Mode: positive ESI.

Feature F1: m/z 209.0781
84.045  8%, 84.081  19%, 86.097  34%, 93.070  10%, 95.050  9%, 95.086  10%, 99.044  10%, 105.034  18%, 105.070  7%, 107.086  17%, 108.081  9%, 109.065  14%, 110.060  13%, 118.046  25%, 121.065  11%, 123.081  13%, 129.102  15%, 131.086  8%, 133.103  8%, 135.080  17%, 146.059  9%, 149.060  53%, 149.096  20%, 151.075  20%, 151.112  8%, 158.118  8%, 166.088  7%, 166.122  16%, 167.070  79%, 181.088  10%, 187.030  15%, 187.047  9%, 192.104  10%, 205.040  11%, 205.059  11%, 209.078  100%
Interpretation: By mass alone: 109.065 C7H9O+, 107.086 C8H11+, 99.044 C5H7O2+, 95.086 C7H11+, 95.050 C6H7O+, 93.070 C7H9+. Eluted at 1.0 min.

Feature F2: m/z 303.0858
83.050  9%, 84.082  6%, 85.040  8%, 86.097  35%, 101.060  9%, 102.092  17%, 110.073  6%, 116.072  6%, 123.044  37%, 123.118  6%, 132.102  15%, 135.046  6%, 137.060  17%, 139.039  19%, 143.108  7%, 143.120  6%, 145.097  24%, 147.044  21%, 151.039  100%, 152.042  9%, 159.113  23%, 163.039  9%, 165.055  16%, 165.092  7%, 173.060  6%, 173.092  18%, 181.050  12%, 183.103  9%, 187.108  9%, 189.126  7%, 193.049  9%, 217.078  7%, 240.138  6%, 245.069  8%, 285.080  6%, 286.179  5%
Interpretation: By mass alone: 173.092 C7H13N2O3+, 145.097 C6H13N2O2+, 132.102 C6H14NO2+, 123.044 C7H7O2+, 102.092 C5H12NO+, 101.060 C5H9O2+, 86.097 C5H12N+, 85.040 C3H5N2O+, 83.050 C5H7O+. Eluted at 1.0 min.

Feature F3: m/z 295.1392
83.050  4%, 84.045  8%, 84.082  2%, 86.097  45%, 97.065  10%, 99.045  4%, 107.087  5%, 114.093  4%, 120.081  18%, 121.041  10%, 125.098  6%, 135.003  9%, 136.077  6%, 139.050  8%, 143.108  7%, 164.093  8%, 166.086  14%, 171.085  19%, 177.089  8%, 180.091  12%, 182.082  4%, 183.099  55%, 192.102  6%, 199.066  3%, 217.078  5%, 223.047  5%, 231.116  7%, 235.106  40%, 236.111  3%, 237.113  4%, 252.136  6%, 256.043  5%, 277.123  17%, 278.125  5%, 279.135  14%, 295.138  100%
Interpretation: By mass alone: 139.050 C6H7N2O2+, 120.081 C8H10N+, 97.065 C6H9O+, 86.097 C5H12N+, 84.045 C4H6NO+. Eluted at 1.0 min.

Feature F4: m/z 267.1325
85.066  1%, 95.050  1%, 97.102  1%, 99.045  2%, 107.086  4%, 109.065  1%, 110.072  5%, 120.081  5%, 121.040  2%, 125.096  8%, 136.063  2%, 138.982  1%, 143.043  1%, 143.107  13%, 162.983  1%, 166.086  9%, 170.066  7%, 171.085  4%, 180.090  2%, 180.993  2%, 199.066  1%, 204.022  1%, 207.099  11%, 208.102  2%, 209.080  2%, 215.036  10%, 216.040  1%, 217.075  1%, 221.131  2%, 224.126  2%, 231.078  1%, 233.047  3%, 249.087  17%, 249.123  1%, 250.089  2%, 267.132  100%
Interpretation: Best ion formula, uncertain: C13H19N2O4+. A better scan would help confirm this. Eluted at 1.0 min.

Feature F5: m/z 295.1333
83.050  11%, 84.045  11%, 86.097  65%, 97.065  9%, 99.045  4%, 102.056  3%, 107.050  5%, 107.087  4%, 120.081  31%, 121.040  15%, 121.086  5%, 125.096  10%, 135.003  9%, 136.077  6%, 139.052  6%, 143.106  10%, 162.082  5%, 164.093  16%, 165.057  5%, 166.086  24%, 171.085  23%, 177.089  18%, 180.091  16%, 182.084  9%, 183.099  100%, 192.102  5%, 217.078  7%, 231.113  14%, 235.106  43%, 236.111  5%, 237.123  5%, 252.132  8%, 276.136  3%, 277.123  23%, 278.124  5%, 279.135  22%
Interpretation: Precursor loses H2O to 277.123. By mass alone: 120.081 C8H10N+, 97.065 C6H9O+, 86.097 C5H12N+, 84.045 C4H6NO+, 83.050 C5H7O+. Eluted at 1.0 min.

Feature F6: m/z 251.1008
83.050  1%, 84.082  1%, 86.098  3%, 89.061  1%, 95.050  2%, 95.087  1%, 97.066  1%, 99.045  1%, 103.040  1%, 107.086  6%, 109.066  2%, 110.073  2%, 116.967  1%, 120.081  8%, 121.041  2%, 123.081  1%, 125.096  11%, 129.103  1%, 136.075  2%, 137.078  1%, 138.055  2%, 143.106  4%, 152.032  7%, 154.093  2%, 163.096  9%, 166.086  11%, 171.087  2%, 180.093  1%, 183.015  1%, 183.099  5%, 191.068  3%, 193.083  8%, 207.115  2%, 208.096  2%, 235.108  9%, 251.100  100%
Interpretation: Best ion formula, uncertain: C10H16N2NaO4+. A better scan would help confirm this. Eluted at 1.0 min.
Peak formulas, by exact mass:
- 97.066: C6H9O+
- 107.086: C8H11+
- 120.081: C8H10N+
- 125.096: C8H13O+
- 129.103: C6H13N2O+
- 136.075: C8H10NO+
- 138.055: C7H8NO2+
- 143.106: C8H15O2+
- 152.032: C5H7NNaO3+
- 163.096: C7H15O4+
- 166.086: C9H12NO2+
- 183.099: C8H16NaO3+
- 191.068: C9H12NaO3+
- 193.083: C9H14NaO3+
- 251.100: C10H16N2NaO4+ (precursor)
Structure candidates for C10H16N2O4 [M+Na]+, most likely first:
- 3-(3,6-dioxo-5-propan-2-ylpiperazin-2-yl)propanoic acid, CC(C)C1NC(=O)C(CCC(=O)O)NC1=O 23%
- other 77%

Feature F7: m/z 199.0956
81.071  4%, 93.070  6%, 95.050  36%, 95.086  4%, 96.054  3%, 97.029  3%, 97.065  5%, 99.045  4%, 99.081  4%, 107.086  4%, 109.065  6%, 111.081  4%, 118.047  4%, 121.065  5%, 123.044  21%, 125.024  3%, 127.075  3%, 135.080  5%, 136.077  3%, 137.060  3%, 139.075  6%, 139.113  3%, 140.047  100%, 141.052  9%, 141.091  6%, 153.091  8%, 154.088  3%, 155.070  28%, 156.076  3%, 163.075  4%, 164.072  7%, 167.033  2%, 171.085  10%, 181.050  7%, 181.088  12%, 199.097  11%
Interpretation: C10H15O4+; most likely C10H14O4 as [M+H]+. No structure assigned. A better scan would help confirm this. Eluted at 1.0 min.
Peak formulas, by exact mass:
- 93.070: C7H9+
- 95.050: C6H7O+
- 95.086: C7H11+
- 97.065: C6H9O+
- 99.045: C5H7O2+
- 99.081: C6H11O+
- 109.065: C7H9O+
- 121.065: C8H9O+
- 123.044: C7H7O2+
- 135.080: C9H11O+
- 139.075: C8H11O2+
- 140.047: C7H8O3+•
- 141.091: C8H13O2+
- 153.091: C9H13O2+
- 155.070: C8H11O3+
- 199.097: C10H15O4+ (precursor)

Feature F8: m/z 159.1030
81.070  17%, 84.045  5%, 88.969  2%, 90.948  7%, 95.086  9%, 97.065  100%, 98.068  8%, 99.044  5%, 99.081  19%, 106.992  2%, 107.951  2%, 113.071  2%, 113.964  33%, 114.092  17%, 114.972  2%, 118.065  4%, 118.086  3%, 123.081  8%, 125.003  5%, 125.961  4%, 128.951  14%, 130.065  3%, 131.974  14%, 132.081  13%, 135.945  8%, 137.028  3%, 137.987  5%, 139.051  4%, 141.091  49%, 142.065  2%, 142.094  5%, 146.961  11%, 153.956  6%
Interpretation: By mass alone: 132.081 C9H10N+, 99.081 C6H11O+, 99.044 C5H7O2+, 97.065 C6H9O+, 95.086 C7H11+, 81.070 C6H9+. Eluted at 1.0 min.

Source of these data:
Listed for the study as a whole: Homo sapiens, environmental samples
Mass spectrometer: Orbitrap (Q-Exactive)
Study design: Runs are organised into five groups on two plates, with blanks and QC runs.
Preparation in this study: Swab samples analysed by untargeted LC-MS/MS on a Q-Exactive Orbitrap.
This injection: material: swab
Accession: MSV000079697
